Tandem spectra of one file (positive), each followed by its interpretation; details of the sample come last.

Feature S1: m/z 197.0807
• 137.059  100% <C8H9O2+ (loss of C2H4O2)>
• 122.036  33% <C7H6O2+•>
• 91.054  20% <C7H7+>
• 147.044  15% <C9H7O2+ (loss of CH6O2)>
• 94.042  14% <C6H6O+•>
• 119.050  8% <C8H7O+ (loss of C2H6O3)>
• 123.040  8%
• 138.061  7%
• 107.052  4%
What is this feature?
[M+H]+ of C10H12O4; a weak lead is 4Hydroxy3MEthoxyPhenylPropionic acid, COc1cc(CCC(=O)O)ccc1O or something close to it. (p = 0.62). RT = 0.4 min.
Structure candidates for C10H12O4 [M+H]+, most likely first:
4Hydroxy3MEthoxyPhenylPropionic acid, COc1cc(CCC(=O)O)ccc1O, p=15%
COc1cc(CC(=O)CO)ccc1O, p=9%
1-(4-hydroxy-3-methoxyphenyl)-2-methoxyethanone, COCC(=O)c1ccc(O)c(OC)c1, p=8%
not listed, p=68%

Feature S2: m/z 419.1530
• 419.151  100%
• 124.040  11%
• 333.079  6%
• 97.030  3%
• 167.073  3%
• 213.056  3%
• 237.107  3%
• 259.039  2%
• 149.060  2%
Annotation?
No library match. Candidate ion formulas, none certain: C22H25ClFN2O3+ 0.24. RT = 0.5 min

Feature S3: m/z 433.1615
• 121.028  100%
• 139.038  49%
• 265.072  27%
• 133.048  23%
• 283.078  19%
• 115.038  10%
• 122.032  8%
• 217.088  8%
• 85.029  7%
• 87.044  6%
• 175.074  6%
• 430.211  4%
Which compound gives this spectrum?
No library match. No confident formula. Small ions: 87.044 C4H7O2+, 85.029 C4H5O2+. RT = 1.0 min

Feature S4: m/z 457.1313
• 457.131  100% <C18H26NaO12+ (precursor)>
• 317.084  28% <C11H18NaO9+>
• 455.115  15%
• 318.090  4%
• 163.040  1% <C9H7O3+>
Best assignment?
Best ion formula, uncertain: C18H26NaO12+. (p = 0.80). RT = 1.2 min

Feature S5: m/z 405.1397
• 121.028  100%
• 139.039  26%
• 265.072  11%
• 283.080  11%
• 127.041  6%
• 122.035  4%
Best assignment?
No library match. Candidate ion formulas, none certain: C18H21N4O7+ 0.26. Small ions: 139.039 C7H7O3+. RT = 1.3 min

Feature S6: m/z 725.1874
• 365.085  100% <C15H18NaO9+>
• 383.096  88%
• 185.043  27% <C6H10NaO5+>
• 366.085  22%
• 384.100  8%
• 163.036  7% <C7H8NaO3+>
• 385.100  7%
• 485.127  5%
What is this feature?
Ion C30H38NaO19+, likely [M+Na]+ of C30H38O19; structure open. Likely class: Tannins. (p = 0.84). RT = 1.5 min

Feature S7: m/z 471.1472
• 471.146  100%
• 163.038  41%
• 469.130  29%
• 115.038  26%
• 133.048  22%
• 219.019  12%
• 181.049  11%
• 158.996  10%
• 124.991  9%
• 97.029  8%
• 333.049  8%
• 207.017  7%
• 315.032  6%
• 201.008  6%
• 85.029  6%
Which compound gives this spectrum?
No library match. No confident formula. Small ions: 115.038 C5H7O3+, 97.029 C5H5O2+, 85.029 C4H5O2+. RT = 1.8 min

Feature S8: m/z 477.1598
• 163.039  100% <C9H7O3+>
• 181.049  13% <C9H9O4+>
• 164.042  12%
• 133.050  5% <C5H9O4+>
• 115.038  4% <C5H7O3+>
Annotation?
[M+H]+ of C20H28O13; a weak lead is O=C(C=Cc1ccc(O)c(O)c1)OCC1OC(OCC(O)C(O)C(O)CO)C(O)C(O)C1O or something close to it. Likely class: Fatty Acyls. (p = 0.64). RT = 2.0 min.
Structure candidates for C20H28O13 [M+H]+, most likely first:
O=C(C=Cc1ccc(O)c(O)c1)OCC1OC(OCC(O)C(O)C(O)CO)C(O)C(O)C1O, p=64%
not listed, p=36%

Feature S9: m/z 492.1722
• 163.038  100% <C9H7O3+>
• 317.083  46%
• 181.049  24% <C9H9O4+>
• 164.041  12%
• 115.039  10% <C5H7O3+>
• 147.044  10% <C9H7O2+>
• 307.080  8%
• 133.049  7% <C5H9O4+>
• 137.061  7%
• 97.029  6% <C5H5O2+>
• 87.043  5% <C4H7O2+>
• 325.096  5%
• 135.045  5%
• 182.053  4%
• 251.159  4%
What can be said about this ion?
Ion C20H30NO13+, likely [M+NH4]+ of C20H26O13; structure open. Another ion of the same compound would help confirm this. (p = 0.88). RT = 2.0 min

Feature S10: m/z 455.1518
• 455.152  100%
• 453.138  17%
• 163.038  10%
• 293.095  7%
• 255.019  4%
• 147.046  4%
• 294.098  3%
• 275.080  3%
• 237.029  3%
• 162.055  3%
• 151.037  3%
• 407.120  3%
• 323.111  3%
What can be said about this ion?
Best ion formula, uncertain: C19H28NaO11+. Another ion of the same compound would help confirm this. RT = 2.1 min

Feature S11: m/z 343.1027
• 163.039  100% <C9H7O3+>
• 145.028  19% <C9H5O2+>
• 135.044  17% <C8H7O2+>
• 164.042  10%
• 117.033  5% <C8H5O+>
Best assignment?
[M+H]+ of C15H18O9; a weak lead is Caffeic acid hexoside, O=C(C=Cc1ccc(O)c(O)c1)OC1OC(CO)C(O)C(O)C1O or something close to it. Likely class: Cinnamic acids and derivatives. (p = 0.60). RT = 2.7 min.
Structure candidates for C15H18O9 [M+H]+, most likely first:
Caffeic acid hexoside, O=C(C=Cc1ccc(O)c(O)c1)OC1OC(CO)C(O)C(O)C1O, p=60%
Caffeic acid 3-glucoside, O=C(O)C=Cc1ccc(O)c(OC2OC(CO)C(O)C(O)C2O)c1, p=4%
not listed, p=36%

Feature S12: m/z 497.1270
• 497.127  100% <C20H26NaO13+ (precursor)>
• 181.050  25%
• 479.116  23% <C20H24NaO12+ (loss of H2O)>
• 365.086  19% <C17H17O9+>
• 437.106  19%
• 163.038  17% <C9H7O3+>
• 267.122  6% <C14H19O5+>
• 480.126  5%
• 251.122  5%
• 495.119  5%
• 151.039  5% <C8H7O3+>
• 164.041  5%
• 155.071  4%
• 183.064  4%
• 439.124  4% <C20H23O11+ (loss of H3NaO2)>
• 481.168  4%
• 221.028  4%
• 317.084  3% <C11H18NaO9+>
• 253.110  3%
• 367.101  3% <C17H19O9+>
• 165.039  3% <C5H9O6+>
• 265.070  3% <C13H13O6+>
• 172.072  3%
• 335.107  3%
• 193.081  3%
• 366.084  3%
• 145.050  3% <C6H9O4+>
Annotation?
Best ion formula, uncertain: C20H26NaO13+. (p = 0.80). RT = 2.9 min

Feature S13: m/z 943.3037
• 483.147  100% <C20H28NaO12+>
• 481.132  64%
• 484.151  18%
• 482.135  16%
• 317.084  10% <C11H18NaO9+>
• 485.155  7%
• 167.070  6% <C9H11O3+>
Best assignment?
Best ion formula, uncertain: C40H56NaO24+. Likely class: Organooxygen compounds. (p = 0.75). RT = 2.9 min

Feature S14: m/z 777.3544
• 227.128  100% <C12H19O4+>
• 209.117  43% <C12H17O3+>
• 191.107  18% <C12H15O2+>
• 228.131  13%
• 167.107  7% <C10H15O2+>
• 210.120  6%
• 149.096  6% <C10H13O+>
• 207.138  5% <C13H19O2+>
Annotation?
Best ion formula, uncertain: C36H57O18+. (p = 0.73). RT = 3.2 min.
Structure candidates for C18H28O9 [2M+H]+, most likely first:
12:4+3O fatty acyl hexoside, O=C(O)CC1CCC(=O)C1CC=CCCOC1OC(CO)C(O)C(O)C1O, p=30%
CC=CC(CC1C(=O)CCC1CC(=O)O)OC1OC(CO)C(O)C(O)C1O, p=8%
not listed, p=62%

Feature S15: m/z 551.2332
• 163.039  100% <C9H7O3+>
• 209.117  30% <C12H17O3+>
• 227.127  19% <C12H19O4+>
• 191.106  17% <C12H15O2+>
• 164.042  11%
• 149.096  9% <C10H13O+>
• 167.106  7% <C10H15O2+>
• 131.086  5% <C10H11+>
• 181.050  5% <C9H9O4+>
• 163.111  5% <C11H15O+>
• 325.091  5%
• 307.085  4%
• 177.055  4% <C10H9O3+>
Best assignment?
Best ion formula, uncertain: C24H39O14+. (p = 0.55). RT = 3.2 min.
Structure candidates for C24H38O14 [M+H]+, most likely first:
CC=CC(CC1C(=O)CCC1CC(=O)O)OC1OC(CO)C(OC2OC(CO)C(O)C(O)C2O)C(O)C1O, p=30%
not listed, p=70%

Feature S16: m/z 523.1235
• 163.039  100% <C9H7O3+>
• 283.059  59% <C16H11O5+>
• 177.056  33%
• 139.039  25% <C7H7O3+>
• 181.049  23% <C9H9O4+>
• 137.024  17% <C7H5O3+>
• 135.044  17% <C8H7O2+>
• 145.029  12% <C9H5O2+>
• 284.063  12%
• 325.070  9% <C18H13O6+>
• 326.072  8%
• 164.045  8%
• 255.068  7%
• 137.058  6%
• 265.047  6%
• 147.044  6% <C9H7O2+>
• 227.128  5%
• 339.108  5%
• 132.103  5%
• 301.073  4%
• 111.042  4%
What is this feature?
Ion C27H23O11+, likely [M+H]+ of C27H22O11; structure open. (p = 0.72). RT = 3.2 min

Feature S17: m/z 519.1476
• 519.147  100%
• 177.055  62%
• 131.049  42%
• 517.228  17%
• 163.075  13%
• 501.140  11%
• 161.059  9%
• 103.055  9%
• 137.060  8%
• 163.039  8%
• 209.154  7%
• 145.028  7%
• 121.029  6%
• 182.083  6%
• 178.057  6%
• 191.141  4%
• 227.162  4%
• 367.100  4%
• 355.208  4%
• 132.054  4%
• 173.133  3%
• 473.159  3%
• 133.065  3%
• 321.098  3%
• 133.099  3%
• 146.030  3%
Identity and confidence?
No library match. No confident formula. Small ions: 173.133 C13H17+, 103.055 C8H7+. RT = 3.4 min

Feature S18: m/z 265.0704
• 121.029  100% <C7H5O2+>
• 145.029  21% <C9H5O2+>
• 177.056  19%
• 98.974  14%
• 81.033  9% <C5H5O+>
• 117.033  8% <C8H5O+>
• 149.096  8% <C10H13O+>
• 109.029  7% <C6H5O2+>
• 123.082  7%
• 93.071  6%
• 97.066  6%
• 122.031  5%
• 146.034  5%
• 110.976  5%
Annotation?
Best ion formula, uncertain: C13H13O6+. (p = 0.74). RT = 3.4 min

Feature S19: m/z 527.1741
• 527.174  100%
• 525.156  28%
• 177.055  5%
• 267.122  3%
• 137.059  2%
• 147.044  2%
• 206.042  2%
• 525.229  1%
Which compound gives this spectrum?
Best ion formula, uncertain: C24H31O13+. This scan alone may not settle the call. RT = 3.4 min

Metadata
Source given for the study: food metagenome
MS platform: maXis
Material: food and beverage
Method: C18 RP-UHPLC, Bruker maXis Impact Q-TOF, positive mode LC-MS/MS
Extract: ethanol
Data set: Global Foodomics dataset 3500
Keywords: food
